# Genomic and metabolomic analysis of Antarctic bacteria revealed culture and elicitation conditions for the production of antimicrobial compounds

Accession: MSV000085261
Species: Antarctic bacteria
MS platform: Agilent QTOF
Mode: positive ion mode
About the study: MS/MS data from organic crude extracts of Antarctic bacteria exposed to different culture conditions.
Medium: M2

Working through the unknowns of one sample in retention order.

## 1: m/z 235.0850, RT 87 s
56.0488: 20
63.0262: 29
65.0378: 73 (C5H5+)
77.0360: 63
78.0421: 39
80.0501: 34 (C5H6N+)
89.0388: 32 (C7H5+)
90.0366: 19
91.0525: 18 (C7H7+)
93.0544: 23
113.0363: 45
114.0306: 33
114.0405: 21
115.0526: 59 (C9H7+)
121.0729: 20
125.0370: 18
128.0496: 47 (C9H6N+)
140.0476: 73 (C10H6N+)
141.0534: 21
150.0409: 25
151.0539: 99 (C12H7+)
152.0464: 64
152.0580: 71
166.0502: 29
177.0576: 68
178.0639: 64 (C13H8N+)
203.0559: 38
205.0734: 100 (C14H9N2+)
What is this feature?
C15H11N2O+; most likely C15H10N2O as [M+H]+. No structure assigned. This scan alone may not settle the call. (p = 0.75)

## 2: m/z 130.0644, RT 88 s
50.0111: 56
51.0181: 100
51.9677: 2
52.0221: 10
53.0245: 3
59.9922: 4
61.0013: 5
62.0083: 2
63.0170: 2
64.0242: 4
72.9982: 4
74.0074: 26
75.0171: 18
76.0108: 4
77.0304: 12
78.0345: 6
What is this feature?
Best ion formula, uncertain: C9H8N+. Some main peaks are unassigned, so the spectrum may be mixed.

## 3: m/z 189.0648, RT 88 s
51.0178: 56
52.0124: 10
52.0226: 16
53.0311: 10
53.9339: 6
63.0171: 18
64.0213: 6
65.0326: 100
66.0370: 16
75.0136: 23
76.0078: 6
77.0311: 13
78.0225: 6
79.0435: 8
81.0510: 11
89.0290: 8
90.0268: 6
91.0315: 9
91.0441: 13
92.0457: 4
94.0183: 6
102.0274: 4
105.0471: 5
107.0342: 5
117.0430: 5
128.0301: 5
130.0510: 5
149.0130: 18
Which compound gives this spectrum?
Composition C10H9N2O2+; not identified further. This scan alone may not settle the call. Some main peaks are unassigned, so the spectrum may be mixed.

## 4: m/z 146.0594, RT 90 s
51.0215: 16 (C4H3+)
55.9362: 12
62.0155: 28
63.0225: 100 (C5H3+)
64.0274: 12
65.0412: 22
66.0426: 6
70.9382: 12
75.0143: 13
75.0286: 7
79.0533: 8 (C6H7+)
89.0376: 96 (C7H5+)
90.0439: 24
91.0477: 13
102.0324: 4 (C7H4N+)
116.0510: 3
What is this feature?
Composition C9H8NO+; not identified further. This scan alone may not settle the call. (p = 0.98)

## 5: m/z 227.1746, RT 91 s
51.0247: 29
54.0339: 28 (C3H4N+)
55.0545: 72 (C4H7+)
57.0223: 6
57.0453: 67 (C2H5N2+)
58.0270: 96 (C2H4NO+)
65.0354: 100
70.0644: 41 (C4H8N+)
72.0454: 54 (C3H6NO+)
77.0370: 57 (C6H5+)
88.0336: 10
89.0349: 33 (C2H5N2O2+)
91.0406: 24
103.0567: 33
105.0548: 33
107.0684: 37
113.0344: 12 (C4H5N2O2+)
115.0484: 66 (C4H7N2O2+)
116.0550: 26
131.0602: 32
141.0658: 76 (C6H9N2O2+)
155.0732: 38
164.0467: 15
166.0597: 33
What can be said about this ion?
C12H23N2O2+; most likely C12H22N2O2 as [M+H]+. No structure assigned. This scan alone may not settle the call. (p = 0.71).
Structure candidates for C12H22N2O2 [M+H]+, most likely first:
  1-N,2-N-bis(prop-2-enoxy)cyclohexane-1,2-diamine, C=CCONC1CCCCC1NOCC=C (0.27)
  1-(2-aminoethylamino)-2-cyclooct-2-yn-1-yloxyethanol, NCCNC(O)COC1C#CCCCCC1 (0.03)
  other (0.70)

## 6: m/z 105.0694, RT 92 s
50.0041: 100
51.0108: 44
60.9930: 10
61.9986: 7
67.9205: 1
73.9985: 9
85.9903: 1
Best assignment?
Best ion formula, uncertain: C8H9+. This scan alone may not settle the call. Some main peaks are unassigned, so the spectrum may be mixed.

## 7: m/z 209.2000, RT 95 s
53.0389: 23 (C4H5+)
55.0541: 100 (C4H7+)
55.9337: 6
58.9930: 14
62.0148: 6
65.0352: 7
66.0456: 5
74.0141: 3
75.0205: 3
77.0370: 43 (C6H5+)
78.0303: 11
78.0394: 6
82.0325: 6
89.0374: 12 (C7H5+)
90.0417: 7
99.0217: 5
113.0347: 6
115.0514: 18
116.0659: 4
121.0130: 12
127.0550: 6
128.0612: 3
140.0473: 3
141.0594: 1
166.0546: 3
What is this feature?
Composition C13H25N2+; not identified further. This scan alone may not settle the call. (p = 0.93)

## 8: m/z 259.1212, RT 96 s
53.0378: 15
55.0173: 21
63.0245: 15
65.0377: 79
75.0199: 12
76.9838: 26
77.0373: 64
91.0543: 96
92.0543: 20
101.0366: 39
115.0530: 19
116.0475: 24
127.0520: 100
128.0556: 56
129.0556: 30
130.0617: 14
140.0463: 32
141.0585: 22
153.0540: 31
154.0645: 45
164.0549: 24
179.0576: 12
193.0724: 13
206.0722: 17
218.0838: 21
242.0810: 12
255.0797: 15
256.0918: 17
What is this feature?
Best ion formula, uncertain: C18H15N2+. Another ion of the same compound would help confirm this. Some main peaks are unassigned, so the spectrum may be mixed.

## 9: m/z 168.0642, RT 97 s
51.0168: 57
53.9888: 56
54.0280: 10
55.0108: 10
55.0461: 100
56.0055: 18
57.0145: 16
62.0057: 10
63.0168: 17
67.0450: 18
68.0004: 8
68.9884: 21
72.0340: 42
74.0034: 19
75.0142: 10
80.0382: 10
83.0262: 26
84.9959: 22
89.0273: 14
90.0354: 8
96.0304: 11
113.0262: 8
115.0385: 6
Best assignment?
Best ion formula, uncertain: C8H10NO3+. This scan alone may not settle the call. Some main peaks are unassigned, so the spectrum may be mixed.

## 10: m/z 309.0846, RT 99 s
77.0375: 24 (C6H5+)
81.0331: 20 (C5H5O+)
91.0538: 35 (C7H7+)
115.0511: 43
128.0493: 26 (C9H6N+)
140.0569: 27
141.0649: 18
150.0458: 41
151.0544: 52 (C12H7+)
152.0573: 71
164.0474: 21
166.0602: 26
167.0715: 24
170.0714: 24
177.0556: 62 (C10H9O3+)
178.0624: 60
179.0677: 29
180.0765: 61
181.0734: 22
188.0478: 19
191.0724: 21
194.0818: 26
198.0883: 18
203.0583: 21
205.0747: 100 (C14H9N2+)
206.0820: 54
216.0679: 19
217.0699: 26
What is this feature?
C17H13N2O4+; most likely C17H12N2O4 as [M+H]+. No structure assigned. (p = 0.88).
Structure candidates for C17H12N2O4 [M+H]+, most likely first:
  Flazin, O=C(O)c1cc2c([nH]c3ccccc32)c(-c2ccc(CO)o2)n1 (0.36)
  O=C(O)C(=Cc1c[nH]c2ncccc12)c1ccc2c(c1)OCO2 (0.04)
  other (0.60)

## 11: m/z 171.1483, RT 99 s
51.0224: 100 (C4H3+)
52.0298: 20
53.0386: 33 (C4H5+)
56.0139: 9 (C2H2NO+)
56.0494: 9 (C3H6N+)
62.0156: 66
64.0241: 20
65.0406: 8
67.0524: 19 (C5H7+)
70.0633: 27 (C4H8N+)
75.0241: 17
76.0308: 38
77.0378: 44 (C6H5+)
89.0408: 26
90.0381: 5
91.0416: 14
91.0545: 16 (C7H7+)
100.0305: 24
102.0303: 16
126.0467: 39
127.0499: 19
Which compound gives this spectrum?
Best ion formula, uncertain: C9H19N2O+. This scan alone may not settle the call. (p = 0.69)

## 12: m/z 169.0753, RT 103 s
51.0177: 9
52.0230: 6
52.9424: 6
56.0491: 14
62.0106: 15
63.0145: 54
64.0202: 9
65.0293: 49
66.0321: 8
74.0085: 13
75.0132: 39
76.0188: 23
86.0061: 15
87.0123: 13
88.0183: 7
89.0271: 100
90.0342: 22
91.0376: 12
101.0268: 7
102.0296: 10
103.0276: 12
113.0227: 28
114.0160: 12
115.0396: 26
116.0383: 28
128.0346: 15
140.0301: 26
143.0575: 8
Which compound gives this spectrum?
Composition C11H9N2+; not identified further. This scan alone may not settle the call. Some main peaks are unassigned, so the spectrum may be mixed.

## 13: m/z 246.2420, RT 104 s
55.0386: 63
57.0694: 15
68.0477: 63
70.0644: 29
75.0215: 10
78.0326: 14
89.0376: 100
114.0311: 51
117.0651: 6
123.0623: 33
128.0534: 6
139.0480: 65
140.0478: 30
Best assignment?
Best ion formula, uncertain: C14H32NO2+. Some main peaks are unassigned, so the spectrum may be mixed.

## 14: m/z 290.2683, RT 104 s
54.0339: 28 (C3H4N+)
55.0538: 25 (C4H7+)
56.9409: 26
57.0694: 58 (C4H9+)
58.0662: 44 (C3H8N+)
65.0380: 29 (C5H5+)
70.0636: 100 (C4H8N+)
71.0659: 29
72.0779: 41
77.0371: 17 (C6H5+)
91.0538: 29 (C7H7+)
94.0664: 28 (C6H8N+)
95.0369: 18
95.0605: 5
105.0566: 15
133.0708: 23
155.0680: 5
156.0807: 24
160.0810: 19
193.0683: 11
205.0759: 23
Best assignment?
C16H36NO3+; most likely C16H35NO3 as [M+H]+. No structure assigned. (p = 0.76).
Structure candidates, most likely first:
  16-hydroxypalmitic acid, O=C(O)CCCCCCCCCCCCCCCO as [M+NH4]+ (0.14)
  4-[bis(2-butoxyethyl)amino]butan-1-ol, CCCCOCCN(CCCCO)CCOCCCC as [M+H]+ (0.04)
  other (0.82)

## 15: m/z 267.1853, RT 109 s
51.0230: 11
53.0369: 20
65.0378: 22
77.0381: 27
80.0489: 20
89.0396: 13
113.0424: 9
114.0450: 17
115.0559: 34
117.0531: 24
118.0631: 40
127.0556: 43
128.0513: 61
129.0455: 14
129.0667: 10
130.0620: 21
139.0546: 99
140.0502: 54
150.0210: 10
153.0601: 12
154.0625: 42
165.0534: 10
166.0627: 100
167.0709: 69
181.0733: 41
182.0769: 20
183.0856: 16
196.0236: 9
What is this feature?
Composition C18H23N2+; not identified further. This scan alone may not settle the call.

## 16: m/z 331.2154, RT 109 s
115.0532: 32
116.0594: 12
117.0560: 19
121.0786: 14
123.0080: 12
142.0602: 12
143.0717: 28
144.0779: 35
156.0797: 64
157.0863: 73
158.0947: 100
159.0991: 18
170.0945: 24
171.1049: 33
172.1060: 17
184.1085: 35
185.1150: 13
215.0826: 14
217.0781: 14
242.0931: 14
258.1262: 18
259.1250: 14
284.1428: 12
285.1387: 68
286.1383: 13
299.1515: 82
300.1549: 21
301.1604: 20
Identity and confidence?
[M]+ of C23H27N2; best candidate, uncertain: CN1C(=CC2=[N+](C)c3ccccc3C2(C)C)C(C)(C)c2ccccc21. Some main peaks are unassigned, so the spectrum may be mixed.

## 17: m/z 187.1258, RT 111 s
51.0210: 32
52.0175: 18 (C3H2N+)
55.0535: 48 (C4H7+)
56.0509: 8 (C3H6N+)
57.9320: 3
59.9886: 16 (CH2NS+)
63.0239: 23 (C5H3+)
65.0381: 10 (C5H5+)
66.0349: 14 (C4H4N+)
67.0415: 4
72.9973: 100
75.0042: 4
76.0301: 18
77.0346: 21
81.0516: 11
87.0197: 8
88.0192: 10
90.0438: 8
101.0330: 14
102.0301: 8
103.0533: 8
105.0573: 5
112.0227: 10
130.0606: 3
What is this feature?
C9H19N2S+; most likely C9H18N2S as [M+H]+. No structure assigned. This scan alone may not settle the call. (p = 0.85)

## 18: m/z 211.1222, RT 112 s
51.0224: 100 (C4H3+)
63.0209: 11
64.0296: 8
65.0374: 44 (C5H5+)
66.0437: 18
74.0147: 7
75.0211: 14
77.0383: 57 (C6H5+)
78.0341: 8 (C5H4N+)
78.0450: 9
80.0490: 10 (C5H6N+)
82.0530: 9
89.0367: 10 (C7H5+)
91.0531: 72 (C7H7+)
92.0555: 10
93.0550: 7
113.0387: 10 (C9H5+)
115.0502: 29
117.0557: 20
118.0573: 10
128.0477: 20 (C9H6N+)
128.0665: 12
139.0520: 64
140.0526: 26
154.0620: 12
164.0441: 7
166.0638: 39 (C12H8N+)
167.0706: 49
What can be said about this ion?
C14H15N2+; most likely C14H14N2 as [M+H]+. No structure assigned. (p = 0.87).
Structure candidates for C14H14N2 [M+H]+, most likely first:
  N,N-diphenylaziridin-1-amine, c1ccc(N(c2ccccc2)N2CC2)cc1 (0.07)
  2-ethenyl-1,1-diphenylhydrazine, C=CNN(c1ccccc1)c1ccccc1 (0.05)
  other (0.88)

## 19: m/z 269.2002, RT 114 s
53.0368: 8 (C4H5+)
63.0212: 6 (C5H3+)
65.0362: 8
66.0459: 5
67.0396: 3
77.0364: 13
79.0410: 5
80.0488: 100 (C5H6N+)
81.0551: 14
91.0393: 4
92.0466: 12
92.0552: 10
93.0550: 17
105.0433: 5 (C6H5N2+)
107.0597: 91 (C6H7N2+)
108.0605: 5
115.0520: 4
117.0543: 4
118.0587: 9
129.0654: 8
139.0502: 9
156.0768: 5
166.0637: 13
167.0729: 12
168.0711: 4
169.0769: 5 (C11H9N2+)
182.0827: 4
183.0911: 4 (C12H11N2+)
Annotation?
Likely 6PPD, CC(C)CC(C)Nc1ccc(Nc2ccccc2)cc1 (C18H24N2, [M+H]+). Likely class: Organonitrogen compounds. (p = 0.88).
Structure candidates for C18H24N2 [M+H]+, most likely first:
  6PPD, CC(C)CC(C)Nc1ccc(Nc2ccccc2)cc1 (0.88)
  4-N-hexan-2-yl-1-N-phenylbenzene-1,4-diamine, CCCCC(C)Nc1ccc(Nc2ccccc2)cc1 (0.04)
  other (0.08)
